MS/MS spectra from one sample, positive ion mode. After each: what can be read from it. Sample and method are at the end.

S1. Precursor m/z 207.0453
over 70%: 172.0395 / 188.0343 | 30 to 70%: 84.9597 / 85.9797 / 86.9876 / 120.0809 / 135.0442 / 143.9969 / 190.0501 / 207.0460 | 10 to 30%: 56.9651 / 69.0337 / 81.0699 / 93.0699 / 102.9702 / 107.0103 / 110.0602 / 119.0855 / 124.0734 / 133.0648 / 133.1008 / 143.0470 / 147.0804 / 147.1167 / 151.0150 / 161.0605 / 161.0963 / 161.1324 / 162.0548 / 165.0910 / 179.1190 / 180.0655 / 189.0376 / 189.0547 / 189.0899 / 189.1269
Reads as calcium adduct ion (CaC5H14N3OCl+). Confidence 0.55. Eluted at 1.5 min.

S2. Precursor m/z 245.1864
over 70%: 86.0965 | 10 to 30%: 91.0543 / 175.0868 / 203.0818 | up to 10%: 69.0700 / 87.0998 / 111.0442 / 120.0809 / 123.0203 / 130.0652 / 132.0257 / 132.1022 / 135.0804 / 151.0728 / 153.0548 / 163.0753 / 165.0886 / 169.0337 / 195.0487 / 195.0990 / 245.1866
Tentatively H-Leu-Ile-OH, CCC(C)C(NC(=O)C(N)CC(C)C)C(=O)O or a related isomer (C12H24N2O3, [M+H]+). Confidence 0.53. Eluted at 1.6 min.
Structure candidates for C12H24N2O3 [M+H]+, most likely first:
- Isoleucylisoleucine, CCC(C)C(N)C(=O)NC(C(=O)O)C(C)CC, p=0.09
- H-Leu-Ile-OH, CCC(C)C(NC(=O)C(N)CC(C)C)C(=O)O, p=0.08
- Leucylleucine, CC(C)CC(N)C(=O)NC(CC(C)C)C(=O)O, p=0.07
- H-Ile-Leu-OH, CCC(C)C(N)C(=O)NC(CC(C)C)C(=O)O, p=0.05
- none of these, p=0.71
Peak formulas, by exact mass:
- 86.0965: C5H12N+
- 91.0543: C7H7+
- 130.0652: C9H8N+
- 135.0804: C9H11O+
- 245.1866: precursor

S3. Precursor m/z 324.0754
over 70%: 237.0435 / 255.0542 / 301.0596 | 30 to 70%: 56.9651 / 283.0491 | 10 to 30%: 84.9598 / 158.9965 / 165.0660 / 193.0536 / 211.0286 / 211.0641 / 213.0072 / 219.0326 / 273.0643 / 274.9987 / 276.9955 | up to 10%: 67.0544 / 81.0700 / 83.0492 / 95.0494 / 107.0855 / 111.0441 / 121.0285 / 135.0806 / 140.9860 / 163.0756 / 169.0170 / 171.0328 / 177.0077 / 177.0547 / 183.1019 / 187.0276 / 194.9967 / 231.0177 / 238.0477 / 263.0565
Reads as metal adduct ion. Confidence 0.71. Eluted at 1.7 min.

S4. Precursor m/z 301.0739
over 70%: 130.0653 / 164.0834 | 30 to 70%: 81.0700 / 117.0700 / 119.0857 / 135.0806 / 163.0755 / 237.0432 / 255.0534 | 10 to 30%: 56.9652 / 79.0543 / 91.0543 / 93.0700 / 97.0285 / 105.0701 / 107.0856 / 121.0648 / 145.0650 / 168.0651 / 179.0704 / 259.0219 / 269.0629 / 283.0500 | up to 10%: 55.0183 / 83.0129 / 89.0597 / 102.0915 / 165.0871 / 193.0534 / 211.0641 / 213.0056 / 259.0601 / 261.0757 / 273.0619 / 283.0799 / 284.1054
Candidate ion formulas, none certain: C16H14ClN2O2+ (score 0.61, explains 76%). Top candidate: [M+H]+ of C16H13ClN2O2. If C16H14ClN2O2+: peaks explained: 237.0432 C11H10ClN2O2+, 193.0534 C10H10ClN2+, 163.0755 C10H11O2+, 145.0650 C10H9O+, 135.0806 C9H11O+, 130.0653 C9H8N+, 121.0648 C8H9O+, 119.0857 C9H11+, 117.0700 C9H9+, 107.0856 C8H11+, 105.0701 C8H9+, 97.0285 C5H5O2+, 93.0700 C7H9+, 91.0543 C7H7+, 83.0129 C4H3O2+, 81.0700 C6H9+, 79.0543 C6H7+, 55.0183 C3H3O+. Eluted at 1.6 min.

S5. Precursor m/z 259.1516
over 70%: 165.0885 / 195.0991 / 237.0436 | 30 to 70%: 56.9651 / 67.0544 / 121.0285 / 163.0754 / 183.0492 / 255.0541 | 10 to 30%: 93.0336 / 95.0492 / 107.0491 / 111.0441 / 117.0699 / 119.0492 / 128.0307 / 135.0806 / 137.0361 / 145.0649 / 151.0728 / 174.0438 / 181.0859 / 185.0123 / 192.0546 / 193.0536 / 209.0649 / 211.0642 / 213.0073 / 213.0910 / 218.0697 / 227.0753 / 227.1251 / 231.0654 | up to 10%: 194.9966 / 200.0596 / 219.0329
C9H19N6O3+; most likely C9H18N6O3 as [M+H]+. No structure assigned. Eluted at 1.6 min.

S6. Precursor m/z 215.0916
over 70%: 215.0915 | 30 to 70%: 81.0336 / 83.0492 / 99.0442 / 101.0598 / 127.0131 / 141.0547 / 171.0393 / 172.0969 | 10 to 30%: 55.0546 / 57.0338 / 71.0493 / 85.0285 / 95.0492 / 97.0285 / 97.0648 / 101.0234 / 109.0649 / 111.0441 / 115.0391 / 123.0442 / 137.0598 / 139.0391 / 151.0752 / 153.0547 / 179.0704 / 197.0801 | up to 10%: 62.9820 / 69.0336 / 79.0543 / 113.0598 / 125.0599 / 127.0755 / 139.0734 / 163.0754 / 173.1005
C10H15O5+; most likely C10H14O5 as [M+H]+. No structure assigned. Confidence 0.76. Eluted at 1.6 min.
Peak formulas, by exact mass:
- 55.0546: C4H7+
- 57.0338: C3H5O+
- 69.0336: C4H5O+
- 71.0493: C4H7O+
- 79.0543: C6H7+
- 81.0336: C5H5O+
- 83.0492: C5H7O+
- 85.0285: C4H5O2+
- 95.0492: C6H7O+
- 97.0285: C5H5O2+
- 97.0648: C6H9O+
- 99.0442: C5H7O2+
- 101.0234: C4H5O3+
- 101.0598: C5H9O2+
- 109.0649: C7H9O+
- 111.0441: C6H7O2+
- 113.0598: C6H9O2+
- 115.0391: C5H7O3+
- 123.0442: C7H7O2+ loss of C3H8O3
- 125.0599: C7H9O2+ loss of C3H6O3
- 127.0755: C7H11O2+ loss of C3H4O3
- 137.0598: C8H9O2+ loss of C2H6O3
- 139.0391: C7H7O3+ loss of C3H8O2
- 141.0547: C7H9O3+ loss of C3H6O2
- 151.0752: C9H11O2+ loss of CH2O2 + H2O
- 153.0547: C8H9O3+ loss of C2H6O2
- 179.0704: C10H11O3+ loss of 2 H2O
- 197.0801: C10H13O4+ loss of H2O
- 215.0915: precursor

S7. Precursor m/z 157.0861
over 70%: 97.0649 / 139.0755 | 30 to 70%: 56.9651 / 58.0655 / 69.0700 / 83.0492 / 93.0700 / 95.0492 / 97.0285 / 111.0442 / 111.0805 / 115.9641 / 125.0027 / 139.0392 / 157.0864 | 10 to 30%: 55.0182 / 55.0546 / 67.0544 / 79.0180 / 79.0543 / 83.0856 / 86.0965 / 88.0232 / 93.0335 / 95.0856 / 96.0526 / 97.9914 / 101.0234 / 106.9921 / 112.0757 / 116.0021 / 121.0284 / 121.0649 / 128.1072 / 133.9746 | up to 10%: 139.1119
Neutral losses: H2O to 139.0755, CH2O2 to 111.0805, C2H6O to 111.0442, C2H4O2 to 97.0649. Low-mass fragments fit 112.0757 C6H10NO+, 111.0805 C7H11O+, 111.0442 C6H7O2+, 101.0234 C4H5O3+, 97.0649 C6H9O+, 97.0285 C5H5O2+, 95.0856 C7H11+, 95.0492 C6H7O+, 93.0700 C7H9+, 83.0856 C6H11+, 83.0492 C5H7O+, 79.0543 C6H7+, 69.0700 C5H9+, 67.0544 C5H7+, 55.0546 C4H7+, 55.0182 C3H3O+. Eluted at 1.6 min.

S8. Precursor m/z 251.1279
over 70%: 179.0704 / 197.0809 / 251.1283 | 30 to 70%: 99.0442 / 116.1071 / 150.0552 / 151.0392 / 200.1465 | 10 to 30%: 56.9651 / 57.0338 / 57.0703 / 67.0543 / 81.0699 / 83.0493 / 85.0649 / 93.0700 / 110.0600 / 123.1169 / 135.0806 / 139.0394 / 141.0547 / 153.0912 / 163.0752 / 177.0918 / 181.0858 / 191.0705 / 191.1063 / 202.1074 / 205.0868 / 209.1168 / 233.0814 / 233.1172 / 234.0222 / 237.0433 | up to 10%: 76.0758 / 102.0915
C14H19O4+; most likely C14H18O4 as [M+H]+. No structure assigned. Confidence 0.82. Eluted at 1.7 min.
Peak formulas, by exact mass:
- 57.0338: C3H5O+
- 57.0703: C4H9+
- 67.0543: C5H7+
- 81.0699: C6H9+
- 83.0493: C5H7O+
- 85.0649: C5H9O+
- 93.0700: C7H9+
- 99.0442: C5H7O2+
- 123.1169: C9H15+
- 135.0806: C9H11O+
- 139.0394: C7H7O3+
- 141.0547: C7H9O3+
- 151.0392: C8H7O3+
- 153.0912: C9H13O2+ loss of C5H6O2
- 163.0752: C10H11O2+ loss of C4H8O2
- 177.0918: C11H13O2+ loss of C3H6O2
- 179.0704: C10H11O3+ loss of C4H8O
- 181.0858: C10H13O3+ loss of C4H6O
- 191.0705: C11H11O3+ loss of C3H8O
- 191.1063: C12H15O2+ loss of C2H4O2
- 197.0809: C10H13O4+ loss of C4H6
- 205.0868: C12H13O3+ loss of C2H6O
- 209.1168: C12H17O3+ loss of C2H2O
- 233.1172: C14H17O3+ loss of H2O
- 251.1283: precursor

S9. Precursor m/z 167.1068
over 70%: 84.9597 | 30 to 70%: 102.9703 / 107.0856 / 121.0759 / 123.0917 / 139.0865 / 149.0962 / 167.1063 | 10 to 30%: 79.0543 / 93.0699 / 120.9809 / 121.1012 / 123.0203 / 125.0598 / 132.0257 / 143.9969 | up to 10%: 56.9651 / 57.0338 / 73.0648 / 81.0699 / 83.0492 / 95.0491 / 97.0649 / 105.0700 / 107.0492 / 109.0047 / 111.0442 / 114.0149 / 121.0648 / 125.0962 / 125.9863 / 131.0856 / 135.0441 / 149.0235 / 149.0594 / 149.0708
Ion formula C10H15O2+; adduct and structure open. Much of the strong signal is not assigned to this ion. Eluted at 1.6 min.

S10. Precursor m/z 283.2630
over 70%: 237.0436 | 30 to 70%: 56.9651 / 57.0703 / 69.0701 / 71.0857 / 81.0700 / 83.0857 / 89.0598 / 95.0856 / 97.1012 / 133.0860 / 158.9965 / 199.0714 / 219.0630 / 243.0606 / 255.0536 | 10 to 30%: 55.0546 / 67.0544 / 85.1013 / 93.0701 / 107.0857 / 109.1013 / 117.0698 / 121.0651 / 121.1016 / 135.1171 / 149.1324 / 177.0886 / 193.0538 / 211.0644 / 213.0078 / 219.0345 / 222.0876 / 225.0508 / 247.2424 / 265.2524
Ion formula C18H35O2+; adduct and structure open. Eluted at 1.6 min.

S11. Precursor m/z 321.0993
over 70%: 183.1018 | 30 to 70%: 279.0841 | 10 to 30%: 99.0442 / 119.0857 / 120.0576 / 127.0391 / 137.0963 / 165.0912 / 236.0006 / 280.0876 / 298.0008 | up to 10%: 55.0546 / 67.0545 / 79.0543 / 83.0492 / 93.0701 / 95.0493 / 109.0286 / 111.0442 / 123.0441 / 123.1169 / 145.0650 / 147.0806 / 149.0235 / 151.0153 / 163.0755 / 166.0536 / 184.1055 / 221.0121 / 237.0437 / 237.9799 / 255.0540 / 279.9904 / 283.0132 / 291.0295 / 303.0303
Low-mass fragments fit 165.0912 C10H13O2+, 137.0963 C9H13O+, 127.0391 C6H7O3+, 123.1169 C9H15+, 123.0441 C7H7O2+, 119.0857 C9H11+, 99.0442 C5H7O2+, 95.0493 C6H7O+, 93.0701 C7H9+, 83.0492 C5H7O+, 55.0546 C4H7+. Eluted at 1.7 min.

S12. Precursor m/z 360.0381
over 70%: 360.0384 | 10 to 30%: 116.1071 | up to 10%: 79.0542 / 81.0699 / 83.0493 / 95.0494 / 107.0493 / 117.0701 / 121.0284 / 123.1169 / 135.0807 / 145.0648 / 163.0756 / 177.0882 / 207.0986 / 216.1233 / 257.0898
Low-mass fragments fit 135.0807 C9H11O+, 123.1169 C9H15+, 117.0701 C9H9+, 116.1071 C6H14NO+, 107.0493 C7H7O+, 95.0494 C6H7O+, 83.0493 C5H7O+, 81.0699 C6H9+, 79.0542 C6H7+. Candidate ion formulas, none certain: C12H17ClNNaO6P+ (score 0.13, explains 95%). Eluted at 1.6 min.

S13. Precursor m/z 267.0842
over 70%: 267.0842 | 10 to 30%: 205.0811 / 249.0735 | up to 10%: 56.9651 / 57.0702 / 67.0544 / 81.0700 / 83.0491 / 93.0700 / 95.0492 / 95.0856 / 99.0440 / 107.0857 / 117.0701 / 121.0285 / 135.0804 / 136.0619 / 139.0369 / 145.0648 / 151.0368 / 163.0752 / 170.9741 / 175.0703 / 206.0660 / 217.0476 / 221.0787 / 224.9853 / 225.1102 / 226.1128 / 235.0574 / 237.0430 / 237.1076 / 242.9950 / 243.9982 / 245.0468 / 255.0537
C11H16NaO6+; most likely C11H16O6 as [M+Na]+. No structure assigned. Eluted at 1.5 min.

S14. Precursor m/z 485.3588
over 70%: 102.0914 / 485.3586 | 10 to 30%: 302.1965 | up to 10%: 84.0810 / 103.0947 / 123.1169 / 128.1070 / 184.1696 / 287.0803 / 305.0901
Likely CC1(C)CC(OC(=O)CCC(=O)OC2CC(C)(C)N(CCO)C(C)(C)C2)CC(C)(C)N1CCO (C26H48N2O6, [M+H]+). Confidence 0.72. Eluted at 1.6 min.
Structure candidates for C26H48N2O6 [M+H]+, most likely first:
- CC1(C)CC(OC(=O)CCC(=O)OC2CC(C)(C)N(CCO)C(C)(C)C2)CC(C)(C)N1CCO, p=0.72
- CCON1C(C)(C)CC(OC(=O)CCC(=O)OC2CC(C)(C)N(OCC)C(C)(C)C2)CC1(C)C, p=0.04
- none of these, p=0.24
Peak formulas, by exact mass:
- 102.0914: C5H12NO+
- 123.1169: C9H15+
- 128.1070: C7H14NO+
- 184.1696: C11H22NO+
- 302.1965: C15H28NO5+
- 485.3586: precursor

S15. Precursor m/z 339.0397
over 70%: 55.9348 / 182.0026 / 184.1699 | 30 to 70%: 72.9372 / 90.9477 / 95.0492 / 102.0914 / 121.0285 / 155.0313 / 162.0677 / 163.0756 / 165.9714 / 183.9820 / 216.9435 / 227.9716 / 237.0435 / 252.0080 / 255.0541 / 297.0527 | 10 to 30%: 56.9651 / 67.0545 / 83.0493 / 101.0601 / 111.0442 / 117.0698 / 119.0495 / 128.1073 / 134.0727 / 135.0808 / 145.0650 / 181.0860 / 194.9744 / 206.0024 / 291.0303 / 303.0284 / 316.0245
Reads as iron adduct ion (FeC13H17NO6+). Confidence 0.80. Eluted at 1.7 min.

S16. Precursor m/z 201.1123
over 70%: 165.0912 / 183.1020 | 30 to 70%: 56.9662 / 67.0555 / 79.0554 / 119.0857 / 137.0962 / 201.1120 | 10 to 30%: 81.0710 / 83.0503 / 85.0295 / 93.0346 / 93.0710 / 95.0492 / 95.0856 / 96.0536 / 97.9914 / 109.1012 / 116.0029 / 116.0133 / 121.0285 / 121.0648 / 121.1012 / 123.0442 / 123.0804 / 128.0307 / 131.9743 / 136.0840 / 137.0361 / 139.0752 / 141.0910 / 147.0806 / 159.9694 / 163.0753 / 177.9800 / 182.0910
C10H17O4+; most likely C10H16O4 as [M+H]+. No structure assigned. Confidence 0.72. Eluted at 1.6 min.
Peak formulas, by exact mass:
- 95.0492: C6H7O+
- 95.0856: C7H11+
- 109.1012: C8H13+ loss of C2H4O4
- 119.0857: C9H11+ loss of CH6O4
- 121.0285: C7H5O2+ loss of C3H12O2
- 121.0648: C8H9O+ loss of C2H8O3
- 121.1012: C9H13+ loss of CH4O4
- 123.0442: C7H7O2+ loss of C3H10O2
- 123.0804: C8H11O+ loss of C2H6O3
- 137.0962: C9H13O+ loss of CH2O2 + H2O
- 139.0752: C8H11O2+ loss of C2H6O2
- 141.0910: C8H13O2+ loss of C2H4O2
- 147.0806: C10H11O+ loss of 3 H2O
- 165.0912: C10H13O2+ loss of 2 H2O
- 183.1020: C10H15O3+ loss of H2O
- 201.1120: precursor

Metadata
Sample origin: Alternaria
Acquired on: Q Exactive
Time: 3 weeks
Method: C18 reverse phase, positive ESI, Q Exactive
Extract: ethyl acetate
Material: fungal culture extract
Title: Chemical and Genetic Fungal Diversity
Tags: LCMS, ALTERNARIA
